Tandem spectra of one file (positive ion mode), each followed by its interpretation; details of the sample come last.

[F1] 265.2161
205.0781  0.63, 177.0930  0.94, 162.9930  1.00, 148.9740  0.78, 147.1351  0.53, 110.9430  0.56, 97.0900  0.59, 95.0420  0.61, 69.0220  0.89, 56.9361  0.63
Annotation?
No confident formula. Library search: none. Retention time: 49.4 min.

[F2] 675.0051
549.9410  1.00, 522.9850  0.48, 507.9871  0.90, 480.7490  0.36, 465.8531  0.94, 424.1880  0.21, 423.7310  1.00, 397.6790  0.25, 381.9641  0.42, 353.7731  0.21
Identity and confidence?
Likely inorganic or metal-containing ion. Retention time: 49.4 min.

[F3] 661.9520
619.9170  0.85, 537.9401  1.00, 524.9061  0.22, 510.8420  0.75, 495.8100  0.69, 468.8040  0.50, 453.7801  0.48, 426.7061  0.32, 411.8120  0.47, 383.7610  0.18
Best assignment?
Likely inorganic or metal-containing ion. Retention time: 49.4 min.

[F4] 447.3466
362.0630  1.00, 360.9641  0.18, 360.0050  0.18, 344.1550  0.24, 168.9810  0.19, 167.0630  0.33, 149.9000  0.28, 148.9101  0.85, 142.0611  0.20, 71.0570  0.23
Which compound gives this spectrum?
Ion formula probably C28H47O4+. Some main peaks are unassigned, so the spectrum may be mixed. Retention time: 49.4 min.

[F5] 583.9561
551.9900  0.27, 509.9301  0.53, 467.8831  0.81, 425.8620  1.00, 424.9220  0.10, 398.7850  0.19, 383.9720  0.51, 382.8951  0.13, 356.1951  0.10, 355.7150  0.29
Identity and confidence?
Likely inorganic or metal-containing ion. Retention time: 49.4 min.

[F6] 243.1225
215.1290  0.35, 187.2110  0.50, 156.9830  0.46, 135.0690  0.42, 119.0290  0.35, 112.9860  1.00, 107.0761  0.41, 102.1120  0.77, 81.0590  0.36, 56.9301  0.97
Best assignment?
Ion formula probably C12H19O5+. Another ion of the same compound would help confirm this. Retention time: 49.5 min.

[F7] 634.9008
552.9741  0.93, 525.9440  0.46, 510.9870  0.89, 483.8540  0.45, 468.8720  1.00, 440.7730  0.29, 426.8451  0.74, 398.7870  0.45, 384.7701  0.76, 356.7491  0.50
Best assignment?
Likely inorganic or metal-containing ion. Retention time: 49.5 min.

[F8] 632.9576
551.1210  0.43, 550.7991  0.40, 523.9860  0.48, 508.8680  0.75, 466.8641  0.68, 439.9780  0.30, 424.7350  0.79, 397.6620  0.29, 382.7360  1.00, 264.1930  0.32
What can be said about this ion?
Likely inorganic or metal-containing ion. Retention time: 49.5 min.

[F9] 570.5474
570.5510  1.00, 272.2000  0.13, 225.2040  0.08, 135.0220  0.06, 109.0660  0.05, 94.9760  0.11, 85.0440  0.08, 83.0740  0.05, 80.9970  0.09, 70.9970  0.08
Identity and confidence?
No confident formula. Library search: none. Retention time: 49.5 min.

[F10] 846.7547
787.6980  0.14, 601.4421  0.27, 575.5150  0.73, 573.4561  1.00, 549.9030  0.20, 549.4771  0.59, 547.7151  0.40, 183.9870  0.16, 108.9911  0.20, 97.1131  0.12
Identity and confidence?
Ion formula probably C53H100NO6+. Retention time: 49.5 min.

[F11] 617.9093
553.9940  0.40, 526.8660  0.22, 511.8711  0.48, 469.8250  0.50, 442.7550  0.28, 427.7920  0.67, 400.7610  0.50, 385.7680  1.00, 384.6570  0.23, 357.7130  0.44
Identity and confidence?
Likely inorganic or metal-containing ion. Retention time: 49.5 min.

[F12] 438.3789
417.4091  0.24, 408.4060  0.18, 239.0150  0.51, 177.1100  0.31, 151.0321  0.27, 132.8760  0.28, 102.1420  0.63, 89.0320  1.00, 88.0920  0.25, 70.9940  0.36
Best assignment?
No confident formula. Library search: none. Retention time: 49.5 min.

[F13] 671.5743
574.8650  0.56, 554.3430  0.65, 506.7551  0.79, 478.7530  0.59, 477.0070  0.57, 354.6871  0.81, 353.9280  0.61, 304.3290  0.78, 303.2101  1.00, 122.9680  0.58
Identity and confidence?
Ion formula probably C45H76NaO2+. Another ion of the same compound would help confirm this. Some main peaks are unassigned, so the spectrum may be mixed. Retention time: 49.5 min.

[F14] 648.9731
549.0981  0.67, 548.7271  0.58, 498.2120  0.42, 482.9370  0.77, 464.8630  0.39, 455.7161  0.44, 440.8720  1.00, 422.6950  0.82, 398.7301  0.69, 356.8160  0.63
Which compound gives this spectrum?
Likely inorganic or metal-containing ion. Retention time: 49.5 min.

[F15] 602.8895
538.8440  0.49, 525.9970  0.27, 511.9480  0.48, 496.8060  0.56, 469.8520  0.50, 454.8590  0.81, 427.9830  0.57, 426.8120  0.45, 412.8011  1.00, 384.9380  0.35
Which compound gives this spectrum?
Likely inorganic or metal-containing ion. Retention time: 49.5 min.

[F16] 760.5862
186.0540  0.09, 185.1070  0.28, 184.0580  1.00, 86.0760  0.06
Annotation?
Ion formula C42H83NO8P+; adduct and structure open. This scan alone may not settle the call. Retention time: 49.5 min.

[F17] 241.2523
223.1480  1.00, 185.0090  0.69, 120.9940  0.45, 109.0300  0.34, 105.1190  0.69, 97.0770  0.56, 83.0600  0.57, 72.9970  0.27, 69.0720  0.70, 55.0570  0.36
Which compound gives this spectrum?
No confident formula. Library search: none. Retention time: 49.5 min.

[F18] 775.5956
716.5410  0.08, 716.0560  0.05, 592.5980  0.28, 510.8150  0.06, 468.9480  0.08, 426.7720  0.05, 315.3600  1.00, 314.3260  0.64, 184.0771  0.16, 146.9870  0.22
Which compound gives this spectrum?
Ion formula probably C42H84N2O8P+. Some main peaks are unassigned, so the spectrum may be mixed. Retention time: 49.5 min.

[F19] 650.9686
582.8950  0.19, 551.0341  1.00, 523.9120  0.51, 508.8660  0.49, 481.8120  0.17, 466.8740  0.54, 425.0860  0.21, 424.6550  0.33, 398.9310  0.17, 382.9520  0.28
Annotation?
Likely inorganic or metal-containing ion. Retention time: 49.5 min.

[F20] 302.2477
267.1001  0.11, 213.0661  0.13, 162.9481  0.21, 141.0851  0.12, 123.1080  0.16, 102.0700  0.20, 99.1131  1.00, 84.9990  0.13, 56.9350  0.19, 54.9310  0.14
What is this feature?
Ion formula probably C20H32NO+. Some main peaks are unassigned, so the spectrum may be mixed. Retention time: 49.6 min.

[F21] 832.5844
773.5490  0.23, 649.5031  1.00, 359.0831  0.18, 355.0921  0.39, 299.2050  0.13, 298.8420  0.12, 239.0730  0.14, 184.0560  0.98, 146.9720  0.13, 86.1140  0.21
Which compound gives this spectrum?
Ion formula probably C48H83NO8P+. This scan alone may not settle the call. Retention time: 49.6 min.

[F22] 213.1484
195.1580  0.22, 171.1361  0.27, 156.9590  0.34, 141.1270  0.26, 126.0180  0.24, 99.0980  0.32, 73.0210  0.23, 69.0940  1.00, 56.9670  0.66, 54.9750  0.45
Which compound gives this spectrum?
Ion formula probably C12H21O3+. Some main peaks are unassigned, so the spectrum may be mixed. Retention time: 49.6 min.

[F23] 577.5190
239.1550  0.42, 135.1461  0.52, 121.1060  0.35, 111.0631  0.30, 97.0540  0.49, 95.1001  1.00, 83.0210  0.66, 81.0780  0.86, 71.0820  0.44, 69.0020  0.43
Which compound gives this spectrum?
Ion formula probably C37H69O4+. Retention time: 49.6 min.

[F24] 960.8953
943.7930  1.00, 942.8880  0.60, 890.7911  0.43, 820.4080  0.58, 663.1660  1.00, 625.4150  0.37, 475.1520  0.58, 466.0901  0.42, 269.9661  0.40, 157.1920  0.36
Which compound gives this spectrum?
Ion formula probably C61H118NO6+. Some main peaks are unassigned, so the spectrum may be mixed. Retention time: 49.6 min.

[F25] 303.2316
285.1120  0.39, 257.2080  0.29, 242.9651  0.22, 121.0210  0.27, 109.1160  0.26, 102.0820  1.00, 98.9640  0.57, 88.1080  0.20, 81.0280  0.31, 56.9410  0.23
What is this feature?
No confident formula. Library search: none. Retention time: 49.6 min.

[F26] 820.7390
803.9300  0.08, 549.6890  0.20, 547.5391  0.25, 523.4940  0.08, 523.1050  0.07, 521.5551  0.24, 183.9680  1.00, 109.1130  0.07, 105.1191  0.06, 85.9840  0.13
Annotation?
Ion formula probably C51H98NO6+. Some main peaks are unassigned, so the spectrum may be mixed. Retention time: 49.6 min.

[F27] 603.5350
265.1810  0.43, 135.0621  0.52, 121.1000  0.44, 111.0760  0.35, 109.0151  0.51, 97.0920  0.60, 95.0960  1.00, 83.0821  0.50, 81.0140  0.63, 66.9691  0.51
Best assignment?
Ion formula probably C39H71O4+. Retention time: 49.6 min.

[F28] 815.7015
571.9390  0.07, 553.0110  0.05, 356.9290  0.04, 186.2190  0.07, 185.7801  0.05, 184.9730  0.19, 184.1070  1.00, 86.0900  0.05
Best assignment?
Ion formula probably C47H96N2O6P+. Some main peaks are unassigned, so the spectrum may be mixed. Retention time: 49.6 min.

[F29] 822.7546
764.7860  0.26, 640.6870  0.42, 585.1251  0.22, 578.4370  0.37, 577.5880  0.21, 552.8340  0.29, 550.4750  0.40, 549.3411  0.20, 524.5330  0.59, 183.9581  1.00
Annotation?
Ion formula probably C51H100NO6+. Some main peaks are unassigned, so the spectrum may be mixed. Retention time: 49.6 min.

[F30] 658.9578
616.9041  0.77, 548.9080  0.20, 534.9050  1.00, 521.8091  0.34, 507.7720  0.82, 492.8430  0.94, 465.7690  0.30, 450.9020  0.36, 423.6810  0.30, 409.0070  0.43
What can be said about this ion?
Likely inorganic or metal-containing ion. Retention time: 49.6 min.

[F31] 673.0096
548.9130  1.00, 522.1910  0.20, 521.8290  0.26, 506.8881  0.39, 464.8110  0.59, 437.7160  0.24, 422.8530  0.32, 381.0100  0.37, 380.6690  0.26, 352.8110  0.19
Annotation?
Likely inorganic or metal-containing ion. Retention time: 49.6 min.

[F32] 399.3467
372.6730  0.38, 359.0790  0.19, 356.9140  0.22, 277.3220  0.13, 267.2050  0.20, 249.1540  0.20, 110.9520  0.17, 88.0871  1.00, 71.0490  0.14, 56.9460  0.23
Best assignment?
Ion formula probably C24H47O4+. Some main peaks are unassigned, so the spectrum may be mixed. Retention time: 49.6 min.

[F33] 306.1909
264.2791  0.05, 246.1790  0.04, 242.0160  0.05, 199.0401  0.04, 112.9770  0.15, 99.0431  1.00 (C5H7O2+), 73.0010  0.13, 54.9210  0.06
Best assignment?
Ion formula probably C14H28NO6+. Retention time: 49.6 min.

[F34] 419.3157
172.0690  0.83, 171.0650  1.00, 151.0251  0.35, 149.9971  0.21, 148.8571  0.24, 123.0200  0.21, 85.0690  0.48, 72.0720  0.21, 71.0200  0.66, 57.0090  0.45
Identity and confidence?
Ion formula probably C26H43O4+. Some main peaks are unassigned, so the spectrum may be mixed. Retention time: 49.7 min.

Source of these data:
Source: Homo sapiens
Instrument: Orbitrap Eclipse
Sample: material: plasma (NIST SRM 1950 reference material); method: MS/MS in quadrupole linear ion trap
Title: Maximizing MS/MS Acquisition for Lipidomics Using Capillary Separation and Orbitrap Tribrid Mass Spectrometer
